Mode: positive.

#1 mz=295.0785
111.0076 (2), 115.0390 (25, C5H7O3+), 129.0182 (17, C5H5O4+), 133.0494 (4), 149.0232 (8, C8H5O3+), 157.0494 (100, C7H9O4+), 158.0528 (11), 167.0335 (4), 235.0600 (3), 295.0782 (22, C14H15O7+ precursor)
What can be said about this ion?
Tentative composition C14H15O7+. Confidence 0.89. Retention 7.6 min.

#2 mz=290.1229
57.0337 (4), 95.0490 (9, C6H7O+), 123.0438 (14, C7H7O2+), 139.0387 (6, C7H7O3+), 140.0466 (76), 155.0700 (100, C8H11O3+), 156.0735 (7), 181.0496 (16, C9H9O4+), 184.0364 (32), 197.0448 (4), 199.0598 (90, C9H11O5+), 200.0636 (6)
Which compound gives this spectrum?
Tentative composition C12H20NO7+. Confidence 0.80. Retention 7.5 min.

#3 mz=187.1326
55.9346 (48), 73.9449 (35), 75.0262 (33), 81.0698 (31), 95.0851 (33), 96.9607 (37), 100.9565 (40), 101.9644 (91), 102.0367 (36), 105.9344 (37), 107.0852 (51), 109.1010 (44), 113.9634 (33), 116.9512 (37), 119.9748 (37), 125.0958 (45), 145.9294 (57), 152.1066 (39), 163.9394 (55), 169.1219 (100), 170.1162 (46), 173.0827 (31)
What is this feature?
Ion C10H19O3+, likely [M+H]+ of C10H18O3; structure open. Much of the strong signal is not assigned to this ion. Retention 8.0 min.

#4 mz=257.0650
89.0226 (5, C3H5O3+), 105.0334 (7, C7H5O+), 111.0804 (6, C7H11O+), 121.0647 (10, C8H9O+), 123.0440 (5, C7H7O2+), 125.0600 (5, C7H9O2+), 127.9744 (4), 137.0228 (5, C7H5O3+), 141.0545 (22, C7H9O3+), 147.0439 (6, C9H7O2+), 149.0596 (100, C9H9O2+), 151.0378 (5, C8H7O3+), 153.0545 (49, C8H9O3+), 155.0709 (5, C8H11O3+), 163.0750 (19), 165.0545 (6, C9H9O3+), 167.0331 (5, C8H7O4+), 169.0498 (7, C8H9O4+), 193.0503 (6, C10H9O4+), 197.0448 (5, C9H9O5+), 226.0469 (6), 241.0704 (44)
What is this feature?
Ion C11H13O7+, likely [M+H]+ of C11H12O7; structure open. Confidence 0.71. Retention 7.4 min.

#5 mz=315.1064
73.0283 (8, C3H5O2+), 91.0541 (30, C7H7+), 92.0573 (14), 93.0333 (12, C6H5O+), 125.0594 (5, C7H9O2+), 139.0754 (5, C8H11O2+), 149.0234 (9, C8H5O3+), 149.0596 (14, C9H9O2+), 150.0269 (8), 151.0748 (10, C9H11O2+), 153.0544 (100, C8H9O3+), 155.0701 (7, C8H11O3+), 179.0699 (6, C10H11O3+), 181.0493 (24, C9H9O4+), 195.0655 (3), 197.0810 (8, C10H13O4+), 209.0808 (9, C11H13O4+), 223.0598 (17, C11H11O5+), 225.0751 (20, C11H13O5+), 251.0916 (7, C13H15O5+), 269.0682 (9), 269.0996 (10, C13H17O6+)
Identity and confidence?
Tentative composition C14H19O8+. Confidence 0.70. Retention 7.4 min.

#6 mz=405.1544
50.0492 (6), 50.9676 (5), 63.9023 (5), 63.9252 (5), 65.9151 (6), 77.0497 (6), 120.8776 (7), 137.0595 (36, C8H9O2+), 147.0436 (7, C9H7O2+), 157.9582 (7), 161.0601 (12, C10H9O2+), 167.0699 (100, C9H11O3+), 175.0754 (9, C11H11O2+), 177.8854 (7), 179.0696 (8, C10H11O3+), 203.0707 (31, C12H11O3+), 223.8088 (7), 332.3010 (8), 349.7013 (8)
Identity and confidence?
Tentative composition C21H25O8+. Confidence 0.87. Retention 7.8 min.

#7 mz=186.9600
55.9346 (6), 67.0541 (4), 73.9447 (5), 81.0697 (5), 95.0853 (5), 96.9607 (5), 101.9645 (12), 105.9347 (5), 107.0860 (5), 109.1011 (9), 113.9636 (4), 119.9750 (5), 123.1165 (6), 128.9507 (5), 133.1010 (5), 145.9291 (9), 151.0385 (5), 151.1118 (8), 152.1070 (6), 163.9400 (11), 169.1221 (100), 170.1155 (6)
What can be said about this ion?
Likely inorganic or metal-containing ion. A better scan would help confirm this. Confidence 0.78. Retention 7.9 min.

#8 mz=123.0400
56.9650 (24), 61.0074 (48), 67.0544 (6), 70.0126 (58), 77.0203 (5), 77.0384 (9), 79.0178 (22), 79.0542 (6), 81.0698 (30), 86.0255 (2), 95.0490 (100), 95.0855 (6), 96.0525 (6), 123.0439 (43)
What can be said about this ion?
Small ions: 67.0544 C5H7+. Retention 7.9 min.

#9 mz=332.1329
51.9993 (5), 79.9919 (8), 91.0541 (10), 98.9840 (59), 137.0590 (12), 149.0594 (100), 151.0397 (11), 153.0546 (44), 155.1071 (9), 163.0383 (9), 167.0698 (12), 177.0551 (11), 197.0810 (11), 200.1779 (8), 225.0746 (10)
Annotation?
Small ions: 91.0541 C7H7+. Candidate ion formulas, none certain: C12H23NNaO8+ 0.22. Retention 7.5 min.

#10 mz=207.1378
59.0493 (11, C3H7O+), 73.0647 (55, C4H9O+), 81.0696 (8, C6H9+), 84.9595 (54), 85.0283 (84, C4H5O2+), 95.0854 (16, C7H11+), 105.0698 (8, C8H9+), 107.0852 (7, C8H11+), 109.0646 (6, C7H9O+), 109.1010 (24, C8H13+), 119.0855 (11, C9H11+), 121.1008 (18, C9H13+), 123.0802 (8, C8H11O+), 123.1166 (100, C9H15+), 124.1198 (6), 125.0592 (14, C7H9O2+), 125.9859 (15), 147.1166 (25, C11H15+), 149.0959 (22, C10H13O+), 151.0748 (9, C9H11O2+), 189.1269 (15, C13H17O+), 207.1378 (67, C13H19O2+ precursor)
What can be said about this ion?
Ion C13H19O2+, likely [M+H]+ of C13H18O2; structure open. Confidence 0.86. Retention 7.8 min.

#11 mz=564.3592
87.0439 (11, C4H7O2+), 89.0595 (100, C4H9O2+), 133.0854 (52, C6H13O3+), 137.0592 (11, C8H9O2+), 167.0694 (11, C9H11O3+), 271.0957 (74, C16H15O4+), 524.7360 (6)
Best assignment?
Tentatively dodecaethylene glycol, OCCOCCOCCOCCOCCOCCOCCOCCOCCOCCOCCOCCO (C24H50O13, [M+NH4]+). Confidence 0.68. Retention 7.8 min.
Chance of each structure for C24H50O13 [M+NH4]+: dodecaethylene glycol, OCCOCCOCCOCCOCCOCCOCCOCCOCCOCCOCCOCCO 0.68; OCCOCCOCCOCCOCCOCCCCOCCOCCOCCOCCOCCOO 0.04; other 0.28

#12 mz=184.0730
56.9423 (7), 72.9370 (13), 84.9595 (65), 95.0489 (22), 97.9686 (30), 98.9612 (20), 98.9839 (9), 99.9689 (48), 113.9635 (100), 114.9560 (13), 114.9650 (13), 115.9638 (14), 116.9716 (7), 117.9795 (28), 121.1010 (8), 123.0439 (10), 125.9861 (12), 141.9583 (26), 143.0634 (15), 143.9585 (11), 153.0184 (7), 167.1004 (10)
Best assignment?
Tentative composition C5H15NO4P+. This spectrum alone may not be enough to confirm it. Much of the strong signal is not assigned to this ion. Retention 7.9 min.

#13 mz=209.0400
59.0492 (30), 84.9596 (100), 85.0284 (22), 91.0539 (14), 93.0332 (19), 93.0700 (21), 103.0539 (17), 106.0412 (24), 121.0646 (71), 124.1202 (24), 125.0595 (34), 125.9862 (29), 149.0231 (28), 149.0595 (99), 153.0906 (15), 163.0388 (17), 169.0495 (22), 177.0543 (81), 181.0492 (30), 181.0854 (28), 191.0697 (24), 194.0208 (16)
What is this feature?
Small ions: 93.0700 C7H9+. Retention 7.9 min.

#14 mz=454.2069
61.0643 (5, C3H9O+), 80.1074 (5), 126.0431 (6), 149.0594 (7, C9H9O2+), 151.0388 (7, C8H7O3+), 159.0799 (8, C11H11O+), 161.0594 (34, C10H9O2+), 167.0700 (100, C9H11O3+), 177.0536 (10, C10H9O3+), 181.0493 (9, C9H9O4+), 181.0857 (12, C10H13O3+), 191.0700 (7, C11H11O3+), 193.0493 (6, C10H9O4+), 193.0858 (33, C11H13O3+), 207.0657 (14, C11H11O4+), 209.0813 (6, C11H13O4+), 219.1011 (10, C13H15O3+)
Which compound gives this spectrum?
Tentative composition C22H32NO9+. Confidence 0.81. Retention 8.1 min.

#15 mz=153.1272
59.0492 (8, C3H7O+), 65.0387 (18, C5H5+), 70.9417 (9), 73.0647 (100, C4H9O+), 74.0680 (13), 81.0697 (8, C6H9+), 89.0596 (63), 93.0335 (22), 93.0699 (18, C7H9+), 95.0489 (8, C6H7O+), 95.0855 (22, C7H11+), 107.0854 (23, C8H11+), 109.1011 (47, C8H13+), 111.0441 (23), 111.9683 (21), 112.9666 (12), 117.0909 (19), 125.0596 (41), 135.1015 (35), 135.1169 (22, C10H15+), 136.1049 (7), 153.1274 (19, C10H17O+ precursor)
Identity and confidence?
Ion C10H17O+, likely [M+H]+ of C10H16O; structure open. Confidence 0.73. Retention 8.1 min.
Chance of each structure for C10H16O [M+H]+: 1(7),8-p-Menthadien-2-ol, C=C1CCC(C(=C)C)CC1O 0.06; Myrtenol, CC1(C)C2CC=C(CO)C1C2 0.06; Verbenol, CC1=CC(O)C2CC1C2(C)C 0.06; Pinocarveol, C=C1C(O)CC2CC1C2(C)C 0.06; other 0.76

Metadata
Organisms in the study include: Bacteria, Fungi
MS platform: Q Exactive Plus
Sample metadata: method: reverse phase LC-MS/MS, Q Exactive Plus; material: wood shavings extract; extract: 50% methanol soak
Dataset: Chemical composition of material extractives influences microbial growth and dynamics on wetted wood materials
Tags: metabolomics, built environment, wood
Repository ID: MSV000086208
